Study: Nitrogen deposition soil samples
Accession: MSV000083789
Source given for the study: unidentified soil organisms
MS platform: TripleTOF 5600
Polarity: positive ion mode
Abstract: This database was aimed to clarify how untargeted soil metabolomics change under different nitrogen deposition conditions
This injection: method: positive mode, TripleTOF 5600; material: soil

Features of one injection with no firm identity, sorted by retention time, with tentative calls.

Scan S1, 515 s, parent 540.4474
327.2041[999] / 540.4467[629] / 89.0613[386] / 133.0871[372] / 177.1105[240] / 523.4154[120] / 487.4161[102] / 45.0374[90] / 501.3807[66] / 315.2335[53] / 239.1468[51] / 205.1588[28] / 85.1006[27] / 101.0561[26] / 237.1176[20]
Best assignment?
Tentatively CCCCCCCCCCCCCCOCCOCCOCCOCCOCCOCCOCCO or a related isomer (C28H58O8, [M+NH4]+). Likely class: Organooxygen compounds.
Assigned peaks: 239.1468 C10H23O6+; 327.2041 C14H31O8+; 540.4467 C28H62NO8+ (precursor)
Possible structures for C28H58O8 [M+NH4]+ (probability): 0.58 CCCCCCCCCCCCCCOCCOCCOCCOCCOCCOCCOCCO; 0.42 none of these

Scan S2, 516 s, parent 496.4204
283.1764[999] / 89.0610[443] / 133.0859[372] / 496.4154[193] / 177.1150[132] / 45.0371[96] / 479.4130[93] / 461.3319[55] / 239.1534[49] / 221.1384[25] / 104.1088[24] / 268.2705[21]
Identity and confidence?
Ion C26H58NO7+, likely [M+NH4]+ of C26H54O7; structure open.
Assigned peaks: 283.1764 C12H27O7+; 496.4154 C26H58NO7+ (precursor)
Possible structures for C26H54O7 [M+NH4]+ (probability): 0.30 3,6,9,12,15,18-Hexaoxadotriacontan-1-ol, CCCCCCCCCCCCCCOCCOCCOCCOCCOCCOCCO; 0.07 CCCCCCCCCCCCC(C)OCCOCCOCCOCCOCCOCCO (in silico); 0.63 none of these

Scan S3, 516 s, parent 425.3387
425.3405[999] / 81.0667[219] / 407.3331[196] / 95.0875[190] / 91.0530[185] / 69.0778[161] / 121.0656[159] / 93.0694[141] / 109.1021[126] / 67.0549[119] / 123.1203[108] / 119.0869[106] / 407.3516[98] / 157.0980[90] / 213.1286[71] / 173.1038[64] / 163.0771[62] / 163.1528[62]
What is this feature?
Tentative composition C29H45O2+. A better scan would help confirm this.
Assigned peaks: 67.0549 C5H7+; 91.0530 C7H7+; 93.0694 C7H9+; 109.1021 C8H13+; 119.0869 C9H11+; 121.0656 C8H9O+; 163.0771 C10H11O2+; 213.1286 C15H17O+; 407.3331 C29H43O+; 425.3405 C29H45O2+ (precursor)
Possible structures for C29H48O4 [M+H-2H2O]+ (probability): 0.18 Lexacalcitol, C=C1C(=CC=C2CCCC3(C)C2CCC3C(C)OCCCC(O)(CC)CC)CC(O)CC1O; 0.82 none of these

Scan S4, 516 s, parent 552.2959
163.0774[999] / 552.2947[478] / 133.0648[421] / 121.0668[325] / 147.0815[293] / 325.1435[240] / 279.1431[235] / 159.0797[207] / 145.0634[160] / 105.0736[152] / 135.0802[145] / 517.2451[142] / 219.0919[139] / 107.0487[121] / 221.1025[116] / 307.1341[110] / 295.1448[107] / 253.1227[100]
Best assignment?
Tentative composition C32H42NO7+. A better scan would help confirm this.
Assigned peaks: 107.0487 C7H7O+; 133.0648 C9H9O+; 135.0802 C9H11O+; 145.0634 C10H9O+; 147.0815 C10H11O+; 159.0797 C11H11O+; 221.1025 C9H17O6+; 253.1227 C17H17O2+; 279.1431 C12H23O7+; 307.1341 C20H19O3+; 325.1435 C20H21O4+; 552.2947 C32H42NO7+ (precursor)

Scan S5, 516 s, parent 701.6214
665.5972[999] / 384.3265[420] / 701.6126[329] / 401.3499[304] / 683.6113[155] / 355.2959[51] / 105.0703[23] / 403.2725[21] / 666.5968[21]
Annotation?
Tentatively CCCCCCC(O)CCCCCCCCCCC(=O)NCc1cccc(CNC(=O)CCCCCCCCCCC(O)CCCCCC)c1 or a related isomer (C44H80N2O4, [M+H]+). Likely class: Fatty Acyls.
Assigned peaks: 355.2959 C20H39N2O3+; 384.3265 C26H42NO+; 665.5972 C44H77N2O2+; 683.6113 C44H79N2O3+; 701.6126 C44H81N2O4+ (precursor)
Possible structures for C44H80N2O4 [M+H]+ (probability): 0.55 CCCCCCC(O)CCCCCCCCCCC(=O)NCc1cccc(CNC(=O)CCCCCCCCCCC(O)CCCCCC)c1; 0.05 CCCCCCC(O)CCCCCCCCCCC(=O)NCc1ccc(CNC(=O)CCCCCCCCCCC(O)CCCCCC)cc1; 0.40 none of these

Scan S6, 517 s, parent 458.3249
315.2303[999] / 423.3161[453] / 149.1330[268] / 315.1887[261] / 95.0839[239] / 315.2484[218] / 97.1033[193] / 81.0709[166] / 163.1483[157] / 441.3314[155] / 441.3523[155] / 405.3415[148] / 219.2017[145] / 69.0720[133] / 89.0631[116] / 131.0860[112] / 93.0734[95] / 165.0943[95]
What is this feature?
Composition C28H44NO4+; not identified further. Likely class: Prenol lipids. A better scan would help confirm this.
Assigned peaks: 81.0709 C6H9+; 131.0860 C10H11+; 149.1330 C11H17+; 163.1483 C12H19+; 315.2303 C21H31O2+

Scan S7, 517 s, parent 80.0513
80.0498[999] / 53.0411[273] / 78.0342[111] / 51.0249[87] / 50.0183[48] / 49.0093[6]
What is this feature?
Mass differences fit HCN to 53.0411. Fragments with one fitting formula: 78.0342 C5H4N+.

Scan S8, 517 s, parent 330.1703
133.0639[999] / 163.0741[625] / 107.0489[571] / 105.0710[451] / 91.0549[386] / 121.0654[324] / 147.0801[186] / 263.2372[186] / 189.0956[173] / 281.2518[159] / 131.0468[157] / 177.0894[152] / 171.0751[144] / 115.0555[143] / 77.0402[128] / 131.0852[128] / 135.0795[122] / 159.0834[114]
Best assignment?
Tentatively c1cc(OCC2CO2)ccc1Cc1ccc(OCC2CO2)cc1 or a related isomer (C19H20O4, [M+NH4]+). Likely class: Benzene and substituted derivatives.
Assigned peaks: 77.0402 C6H5+; 91.0549 C7H7+; 105.0710 C8H9+; 107.0489 C7H7O+; 115.0555 C9H7+; 121.0654 C8H9O+; 131.0852 C10H11+; 133.0639 C9H9O+; 135.0795 C9H11O+; 147.0801 C10H11O+; 163.0741 C10H11O2+; 177.0894 C11H13O2+
Possible structures for C19H20O4 [M+NH4]+ (probability): 0.30 c1cc(OCC2CO2)ccc1Cc1ccc(OCC2CO2)cc1; 0.12 c1ccc(OCC2CO2)c(Cc2ccccc2OCC2CO2)c1; 0.07 c1ccc(OCC2CO2)c(Cc2ccc(OCC3CO3)cc2)c1; 0.51 none of these

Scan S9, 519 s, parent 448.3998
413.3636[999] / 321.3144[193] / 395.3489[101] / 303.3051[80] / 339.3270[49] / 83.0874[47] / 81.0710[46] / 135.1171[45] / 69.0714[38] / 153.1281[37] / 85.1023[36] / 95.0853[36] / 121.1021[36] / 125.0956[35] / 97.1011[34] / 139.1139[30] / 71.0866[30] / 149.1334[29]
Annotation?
Tentatively the lipid MG 22:0;O (C25H50O5, [M+NH4]+).
Assigned peaks: 81.0710 C6H9+; 135.1171 C10H15+; 303.3051 C22H39+; 321.3144 C22H41O+; 339.3270 C22H43O2+; 395.3489 C25H47O3+; 413.3636 C25H49O4+

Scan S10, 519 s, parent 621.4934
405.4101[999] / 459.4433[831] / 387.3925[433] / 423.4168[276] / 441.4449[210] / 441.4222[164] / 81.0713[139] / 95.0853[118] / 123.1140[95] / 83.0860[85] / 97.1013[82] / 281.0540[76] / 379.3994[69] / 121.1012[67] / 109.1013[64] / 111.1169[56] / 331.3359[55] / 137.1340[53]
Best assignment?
Composition C34H69O9+; not identified further.

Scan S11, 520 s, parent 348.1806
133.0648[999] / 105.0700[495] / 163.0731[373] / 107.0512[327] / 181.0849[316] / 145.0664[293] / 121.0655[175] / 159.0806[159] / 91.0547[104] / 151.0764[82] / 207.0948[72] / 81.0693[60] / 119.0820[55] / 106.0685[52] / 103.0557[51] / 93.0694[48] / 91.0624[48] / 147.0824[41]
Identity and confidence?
Ion C19H26NO5+, likely [M+NH4]+ of C19H22O5; structure open.
Assigned peaks: 81.0693 C6H9+; 91.0547 C7H7+; 93.0694 C7H9+; 103.0557 C8H7+; 105.0700 C8H9+; 121.0655 C8H9O+; 133.0648 C9H9O+; 145.0664 C10H9O+; 151.0764 C9H11O2+; 159.0806 C11H11O+; 181.0849 C10H13O3+
Possible structures for C19H22O5 [M+NH4]+ (probability): 0.14 OCC(O)COc1ccc(Cc2ccc(OCC3CO3)cc2)cc1; 0.06 OCC(O)COc1ccccc1Cc1ccccc1OCC1CO1; 0.05 OCC(O)COc1ccccc1Cc1ccc(OCC2CO2)cc1; 0.75 none of these

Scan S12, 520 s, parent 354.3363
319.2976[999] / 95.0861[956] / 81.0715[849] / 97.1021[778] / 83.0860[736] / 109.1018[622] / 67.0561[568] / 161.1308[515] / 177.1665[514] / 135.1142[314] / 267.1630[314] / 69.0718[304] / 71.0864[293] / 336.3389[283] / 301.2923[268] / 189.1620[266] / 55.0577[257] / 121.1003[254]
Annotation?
Tentatively the lipid FA 22:2 (C22H40O2, [M+NH4]+). A better scan would help confirm this.
Assigned peaks: 71.0864 C5H11+; 83.0860 C6H11+; 95.0861 C7H11+; 97.1021 C7H13+; 109.1018 C8H13+; 121.1003 C9H13+; 189.1620 C14H21+; 319.2976 C22H39O+

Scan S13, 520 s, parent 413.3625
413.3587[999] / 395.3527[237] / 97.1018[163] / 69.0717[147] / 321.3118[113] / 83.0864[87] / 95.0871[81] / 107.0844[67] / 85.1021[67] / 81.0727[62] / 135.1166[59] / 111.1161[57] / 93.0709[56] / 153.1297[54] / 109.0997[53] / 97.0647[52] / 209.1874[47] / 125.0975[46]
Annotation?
Composition C25H49O4+; not identified further.
Assigned peaks: 83.0864 C6H11+; 85.1021 C6H13+; 93.0709 C7H9+; 95.0871 C7H11+; 97.0647 C6H9O+; 97.1018 C7H13+; 107.0844 C8H11+; 109.0997 C8H13+; 111.1161 C8H15+; 125.0975 C8H13O+; 135.1166 C10H15+; 395.3527 C25H47O3+; 413.3587 C25H49O4+ (precursor)

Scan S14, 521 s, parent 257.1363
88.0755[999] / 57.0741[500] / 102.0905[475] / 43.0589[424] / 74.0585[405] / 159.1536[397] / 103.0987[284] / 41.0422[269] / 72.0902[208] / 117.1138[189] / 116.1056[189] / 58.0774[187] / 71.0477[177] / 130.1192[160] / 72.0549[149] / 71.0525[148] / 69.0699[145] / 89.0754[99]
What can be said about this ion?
Composition C11H22NaO5+; not identified further. Another ion of the same compound would help confirm this.

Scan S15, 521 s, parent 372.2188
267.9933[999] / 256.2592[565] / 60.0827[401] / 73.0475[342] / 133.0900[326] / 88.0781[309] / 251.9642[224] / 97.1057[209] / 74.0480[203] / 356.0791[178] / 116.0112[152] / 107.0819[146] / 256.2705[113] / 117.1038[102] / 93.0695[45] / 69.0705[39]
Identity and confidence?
Tentative composition C22H30NO4+. Another ion of the same compound would help confirm this. Much of the strong signal is not assigned to this ion.

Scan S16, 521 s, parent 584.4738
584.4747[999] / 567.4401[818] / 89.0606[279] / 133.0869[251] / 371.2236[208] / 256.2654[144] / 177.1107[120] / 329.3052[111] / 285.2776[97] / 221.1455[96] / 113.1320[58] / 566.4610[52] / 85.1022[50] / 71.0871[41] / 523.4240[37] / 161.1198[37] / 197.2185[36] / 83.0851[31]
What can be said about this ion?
Tentative composition C30H66NO9+. A better scan would help confirm this.

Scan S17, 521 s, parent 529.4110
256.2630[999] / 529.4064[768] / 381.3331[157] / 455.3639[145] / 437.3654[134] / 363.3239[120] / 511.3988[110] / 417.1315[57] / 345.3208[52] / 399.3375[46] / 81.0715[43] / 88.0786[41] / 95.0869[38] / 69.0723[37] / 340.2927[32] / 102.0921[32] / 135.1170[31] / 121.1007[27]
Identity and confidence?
Tentative composition C30H57O7+. A better scan would help confirm this.

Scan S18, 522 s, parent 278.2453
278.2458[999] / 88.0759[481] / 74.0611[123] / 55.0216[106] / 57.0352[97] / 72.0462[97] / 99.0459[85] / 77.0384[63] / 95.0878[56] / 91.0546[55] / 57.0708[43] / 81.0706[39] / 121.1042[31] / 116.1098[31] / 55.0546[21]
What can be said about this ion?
Tentatively Palmitamide, CCCCCCCCCCCCCCCC(N)=O or a related isomer (C16H33NO, [M+Na]+).
Assigned peaks: 55.0546 C4H7+; 57.0708 C4H9+; 74.0611 C3H8NO+; 81.0706 C6H9+; 88.0759 C4H10NO+; 278.2458 C16H33NNaO+ (precursor)
Possible structures for C16H33NO [M+Na]+ (probability): 0.39 Palmitamide, CCCCCCCCCCCCCCCC(N)=O; 0.61 none of these

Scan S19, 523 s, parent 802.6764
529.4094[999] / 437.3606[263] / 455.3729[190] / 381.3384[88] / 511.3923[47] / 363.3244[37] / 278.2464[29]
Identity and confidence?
Ion C46H92NO9+, likely [M+NH4]+ of C46H88O9; structure open. Likely class: Glycerolipids.
Assigned peaks: 381.3384 C24H45O3+; 437.3606 C27H49O4+; 455.3729 C27H51O5+; 529.4094 C30H57O7+

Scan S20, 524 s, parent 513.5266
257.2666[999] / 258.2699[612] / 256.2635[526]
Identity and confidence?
Composition C32H67N2O2+; not identified further. What was isolated is the M+2 isotope of that ion.

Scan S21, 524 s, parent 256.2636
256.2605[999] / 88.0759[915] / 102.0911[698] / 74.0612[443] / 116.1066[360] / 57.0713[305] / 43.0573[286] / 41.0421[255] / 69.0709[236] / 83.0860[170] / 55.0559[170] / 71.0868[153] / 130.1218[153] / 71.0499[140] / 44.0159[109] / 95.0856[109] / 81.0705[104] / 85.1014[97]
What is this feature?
Ranked ion formulas (unconfirmed): C16H34NO+ 0.90. If right, neutral C16H33NO, [M+H]+. Under C16H34NO+: peaks explained: 130.1218 C7H16NO+, 116.1066 C6H14NO+, 102.0911 C5H12NO+, 95.0856 C7H11+, 88.0759 C4H10NO+, 85.1014 C6H13+, 83.0860 C6H11+, 81.0705 C6H9+, 74.0612 C3H8NO+, 71.0868 C5H11+, 71.0499 C4H7O+, 69.0709 C5H9+, 57.0713 C4H9+.

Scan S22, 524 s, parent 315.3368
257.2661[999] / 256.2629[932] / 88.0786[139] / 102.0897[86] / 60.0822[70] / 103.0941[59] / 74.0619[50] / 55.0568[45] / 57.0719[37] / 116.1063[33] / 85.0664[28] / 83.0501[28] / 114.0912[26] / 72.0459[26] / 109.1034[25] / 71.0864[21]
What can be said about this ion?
Mass differences fit C3H9N to 256.2629. Fragments with one fitting formula: 60.0822 C3H10N+.

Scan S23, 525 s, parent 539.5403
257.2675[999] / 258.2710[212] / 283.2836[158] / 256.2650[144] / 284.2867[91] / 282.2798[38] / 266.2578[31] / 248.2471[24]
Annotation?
Tentative composition C34H69N2O2+. What was isolated is the M+2 isotope of that ion.

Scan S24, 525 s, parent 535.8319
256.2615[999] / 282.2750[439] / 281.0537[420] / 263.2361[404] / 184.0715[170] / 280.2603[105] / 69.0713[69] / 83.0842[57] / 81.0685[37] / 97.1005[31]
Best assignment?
Fragments with one fitting formula: 83.0842 C6H11+, 69.0713 C5H9+.

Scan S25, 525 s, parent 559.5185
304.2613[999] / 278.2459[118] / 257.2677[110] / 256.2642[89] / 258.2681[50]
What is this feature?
Ion C34H68N2NaO2+, likely [M+Na]+ of C34H68N2O2; structure open. Likely class: Fatty Acyls. Another ion of the same compound would help confirm this.
Assigned peaks: 256.2642 C16H34NO+
